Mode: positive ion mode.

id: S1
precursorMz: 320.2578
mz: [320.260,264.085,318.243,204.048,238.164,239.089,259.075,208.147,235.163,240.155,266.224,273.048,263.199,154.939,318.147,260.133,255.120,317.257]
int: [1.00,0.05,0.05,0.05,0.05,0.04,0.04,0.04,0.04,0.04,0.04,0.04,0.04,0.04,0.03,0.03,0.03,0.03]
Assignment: Tentative composition C20H34NO2+. Elutes at 5.6 min.

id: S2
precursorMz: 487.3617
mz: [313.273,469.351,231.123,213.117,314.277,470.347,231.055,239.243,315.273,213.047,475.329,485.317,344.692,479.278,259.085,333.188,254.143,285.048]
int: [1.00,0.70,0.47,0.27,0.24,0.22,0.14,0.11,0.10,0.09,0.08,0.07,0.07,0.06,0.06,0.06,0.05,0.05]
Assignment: The ion is C27H51O7+. This scan alone may not settle the call. Elutes at 6.8 min.

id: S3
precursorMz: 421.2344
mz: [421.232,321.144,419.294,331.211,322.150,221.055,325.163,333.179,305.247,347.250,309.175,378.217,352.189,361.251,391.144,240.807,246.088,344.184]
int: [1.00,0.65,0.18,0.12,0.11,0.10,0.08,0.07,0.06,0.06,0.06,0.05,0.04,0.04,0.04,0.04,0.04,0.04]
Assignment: Tentatively Tri(butoxyethyl)phosphate, CCCCOCCOP(=O)(OCCOCCCC)OCCOCCCC (C18H39O7P, [M+Na]+). Estimated probability 0.61. Elutes at 6.1 min.
Possible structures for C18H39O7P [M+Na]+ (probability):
Tri(butoxyethyl)phosphate, CCCCOCCOP(=O)(OCCOCCCC)OCCOCCCC (0.61)
not listed (0.39)
Peak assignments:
421.232 C18H39NaO7P+ precursor
321.144 C12H27NaO6P+ (loss of C6H12O)
221.055 C6H15NaO5P+

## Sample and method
Source: Cyanobacteria
Instrument: microTOF LC
Preparation in this study: Crude extracts and 75% and 100% MeOH fractions after C8 chromatography; analysed by LC-MS on a microTOF LC instrument.
Setting: freshwater
Material: culture extract
Method: microTOF LC
Dataset: Freshwater Cyanobacteria Crudes and Fractions University of Hawaii at Manoa
Repository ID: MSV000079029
